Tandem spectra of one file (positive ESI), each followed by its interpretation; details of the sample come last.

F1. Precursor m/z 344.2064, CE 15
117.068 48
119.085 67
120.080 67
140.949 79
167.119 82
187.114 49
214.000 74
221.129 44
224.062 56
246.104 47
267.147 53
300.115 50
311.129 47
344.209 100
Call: Ion formula probably C17H30NO6+. This scan alone may not settle the call. Some main peaks are unassigned, so the spectrum may be mixed. tR 3.1 min.

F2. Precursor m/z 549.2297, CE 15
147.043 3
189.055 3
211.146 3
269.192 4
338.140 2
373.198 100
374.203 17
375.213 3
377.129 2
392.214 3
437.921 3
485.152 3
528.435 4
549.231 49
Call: Ion formula probably C26H38NaO11+. Confidence 0.84. tR 3.3 min.
Peaks: 373.198 C20H30NaO5+; 549.231 precursor

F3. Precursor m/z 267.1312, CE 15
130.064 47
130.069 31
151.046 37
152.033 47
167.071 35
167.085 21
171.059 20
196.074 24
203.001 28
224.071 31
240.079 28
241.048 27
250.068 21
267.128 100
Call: Ion formula probably C11H20N2NaO4+. This scan alone may not settle the call. Some main peaks are unassigned, so the spectrum may be mixed. tR 2.7 min.

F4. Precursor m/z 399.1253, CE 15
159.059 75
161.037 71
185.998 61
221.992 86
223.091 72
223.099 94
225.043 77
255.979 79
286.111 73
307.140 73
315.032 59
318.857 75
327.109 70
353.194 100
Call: Ion formula probably C16H24NaO10+. The call may need more than this one scan. Some main peaks are unassigned, so the spectrum may be mixed. tR 3.1 min.

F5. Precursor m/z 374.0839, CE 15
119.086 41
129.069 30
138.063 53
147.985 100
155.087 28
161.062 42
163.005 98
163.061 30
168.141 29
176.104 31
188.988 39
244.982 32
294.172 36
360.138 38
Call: Ranked ion formulas (unconfirmed): C14H20N3O5S2+ (score 0.08, explains 81%). Fragments with one fitting formula: 155.087 C12H11+, 119.086 C9H11+. tR 2.8 min.

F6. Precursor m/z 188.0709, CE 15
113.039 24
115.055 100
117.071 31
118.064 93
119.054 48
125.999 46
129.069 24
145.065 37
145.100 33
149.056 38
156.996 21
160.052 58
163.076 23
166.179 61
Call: Ion formula probably C11H10NO2+. tR 3.4 min.

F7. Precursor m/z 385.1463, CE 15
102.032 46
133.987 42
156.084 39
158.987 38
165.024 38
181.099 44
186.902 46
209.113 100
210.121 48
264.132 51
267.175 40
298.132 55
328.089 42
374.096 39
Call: The ion is C16H26NaO9+. This scan alone may not settle the call. Some main peaks are unassigned, so the spectrum may be mixed. tR 3.5 min.

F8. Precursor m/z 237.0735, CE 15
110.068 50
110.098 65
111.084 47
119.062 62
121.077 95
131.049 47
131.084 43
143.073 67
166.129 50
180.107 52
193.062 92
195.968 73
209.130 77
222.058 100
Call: No annotation. tR 2.8 min.

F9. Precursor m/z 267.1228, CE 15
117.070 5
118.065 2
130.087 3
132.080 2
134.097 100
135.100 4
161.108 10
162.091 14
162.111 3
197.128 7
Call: Ion formula probably C14H19O5+. This scan alone may not settle the call. Some main peaks are unassigned, so the spectrum may be mixed. tR 3.5 min.

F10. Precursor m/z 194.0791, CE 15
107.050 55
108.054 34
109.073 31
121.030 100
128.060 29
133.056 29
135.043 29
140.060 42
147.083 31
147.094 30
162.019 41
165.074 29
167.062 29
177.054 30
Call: Unknown. tR 3.0 min.

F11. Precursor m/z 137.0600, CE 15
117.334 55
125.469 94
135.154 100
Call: Ion formula probably C8H9O2+. Possibly formed in the source. Some main peaks are unassigned, so the spectrum may be mixed. tR 3.0 min.

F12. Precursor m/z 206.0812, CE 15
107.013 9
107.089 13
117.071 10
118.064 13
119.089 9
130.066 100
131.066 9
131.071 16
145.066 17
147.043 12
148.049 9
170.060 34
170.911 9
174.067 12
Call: Ion formula probably C11H12NO3+. Confidence 0.87. tR 3.4 min.
Peaks: 117.071 C9H9+; 130.066 C9H8N+; 145.066 C10H9O+; 147.043 C9H7O2+; 170.060 C11H8NO+
Candidates for C11H11NO3 [M+H]+, with the chance of each: Indolelactic acid, O=C(O)C(O)Cc1c[nH]c2ccccc12, p=34%; other, p=66%

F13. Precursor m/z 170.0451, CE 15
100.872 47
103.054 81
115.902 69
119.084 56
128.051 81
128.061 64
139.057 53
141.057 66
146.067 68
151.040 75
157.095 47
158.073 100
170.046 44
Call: Ion formula probably C7H8NO4+. This scan alone may not settle the call. Some main peaks are unassigned, so the spectrum may be mixed. tR 2.6 min.

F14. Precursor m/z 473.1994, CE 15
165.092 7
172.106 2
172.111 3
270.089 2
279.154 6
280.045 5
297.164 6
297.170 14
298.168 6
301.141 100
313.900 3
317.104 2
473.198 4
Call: Ion formula probably C20H34NaO11+. This scan alone may not settle the call. tR 3.4 min.

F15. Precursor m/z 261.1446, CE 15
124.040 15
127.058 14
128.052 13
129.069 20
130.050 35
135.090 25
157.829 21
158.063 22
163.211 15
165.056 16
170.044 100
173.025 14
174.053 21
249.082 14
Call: The ion is C11H21N2O5+. This scan alone may not settle the call. Some main peaks are unassigned, so the spectrum may be mixed. tR 2.6 min.

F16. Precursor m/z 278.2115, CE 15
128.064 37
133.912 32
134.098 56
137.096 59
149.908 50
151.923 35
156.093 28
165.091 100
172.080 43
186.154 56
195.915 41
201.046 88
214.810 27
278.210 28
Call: Ion formula probably C17H28NO2+. Some main peaks are unassigned, so the spectrum may be mixed. tR 3.4 min.

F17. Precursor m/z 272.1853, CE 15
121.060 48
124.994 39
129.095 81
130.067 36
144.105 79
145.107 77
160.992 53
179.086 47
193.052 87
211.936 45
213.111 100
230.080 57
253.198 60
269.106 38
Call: Losses from the precursor: C3H9N to 213.111. tR 3.4 min.

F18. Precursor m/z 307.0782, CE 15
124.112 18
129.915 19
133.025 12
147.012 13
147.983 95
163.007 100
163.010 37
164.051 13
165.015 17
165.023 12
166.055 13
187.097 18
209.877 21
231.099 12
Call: Unknown. tR 2.9 min.

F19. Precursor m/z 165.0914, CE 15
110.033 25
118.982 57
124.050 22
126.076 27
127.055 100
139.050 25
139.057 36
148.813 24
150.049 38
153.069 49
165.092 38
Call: Ion formula probably C10H13O2+. Some main peaks are unassigned, so the spectrum may be mixed. tR 3.5 min.

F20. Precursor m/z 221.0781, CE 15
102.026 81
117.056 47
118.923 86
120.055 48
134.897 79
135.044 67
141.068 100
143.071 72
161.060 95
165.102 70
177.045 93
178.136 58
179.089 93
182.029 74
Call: Ion formula probably C10H14NaO4+. This ion alone may not settle the call. Some main peaks are unassigned, so the spectrum may be mixed. tR 3.6 min.

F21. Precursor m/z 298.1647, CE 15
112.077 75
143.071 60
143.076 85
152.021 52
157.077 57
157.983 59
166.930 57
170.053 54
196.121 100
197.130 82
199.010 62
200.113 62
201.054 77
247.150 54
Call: Ion formula probably C15H24NO5+. This scan alone may not settle the call. Some main peaks are unassigned, so the spectrum may be mixed. tR 3.3 min.

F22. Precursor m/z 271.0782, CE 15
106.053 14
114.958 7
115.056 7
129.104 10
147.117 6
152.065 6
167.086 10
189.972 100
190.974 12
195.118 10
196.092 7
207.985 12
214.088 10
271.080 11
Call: Fragments with one fitting formula: 129.104 C6H13N2O+. tR 3.1 min.

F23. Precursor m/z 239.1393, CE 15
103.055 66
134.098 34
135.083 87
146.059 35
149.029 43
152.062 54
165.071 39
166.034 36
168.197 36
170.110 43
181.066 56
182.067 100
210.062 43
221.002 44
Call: The ion is C12H19N2O3+. This scan alone may not settle the call. Some main peaks are unassigned, so the spectrum may be mixed. tR 3.5 min.

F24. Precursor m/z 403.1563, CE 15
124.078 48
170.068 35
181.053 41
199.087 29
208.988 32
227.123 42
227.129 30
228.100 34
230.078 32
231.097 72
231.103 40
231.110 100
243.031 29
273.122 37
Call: The ion is C16H28NaO10+. This scan alone may not settle the call. Some main peaks are unassigned, so the spectrum may be mixed. tR 3.1 min.

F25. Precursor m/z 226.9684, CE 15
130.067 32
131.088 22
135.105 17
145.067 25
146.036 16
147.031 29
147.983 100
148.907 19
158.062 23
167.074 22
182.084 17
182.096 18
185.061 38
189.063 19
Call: Unassigned. tR 2.8 min.

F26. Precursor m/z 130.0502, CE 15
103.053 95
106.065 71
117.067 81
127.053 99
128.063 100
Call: Ion formula probably C5H8NO3+. Some main peaks are unassigned, so the spectrum may be mixed. tR 2.8 min.

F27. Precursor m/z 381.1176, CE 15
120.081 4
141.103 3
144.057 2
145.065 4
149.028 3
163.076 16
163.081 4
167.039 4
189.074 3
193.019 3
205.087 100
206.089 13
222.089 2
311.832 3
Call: Ion formula probably C18H21O9+. Confidence 0.83. tR 2.6 min.
Peaks: 163.076 C10H11O2+; 205.087 C12H13O3+

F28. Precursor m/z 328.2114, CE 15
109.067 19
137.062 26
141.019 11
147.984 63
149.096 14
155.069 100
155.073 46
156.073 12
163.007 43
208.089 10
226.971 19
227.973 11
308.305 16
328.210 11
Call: Unknown. tR 2.8 min.

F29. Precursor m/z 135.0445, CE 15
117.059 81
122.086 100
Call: Ion formula probably C8H7O2+. This scan alone may not settle the call. Some main peaks are unassigned, so the spectrum may be mixed. tR 2.7 min.

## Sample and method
Instrument: Waters SYNAPT G2-S
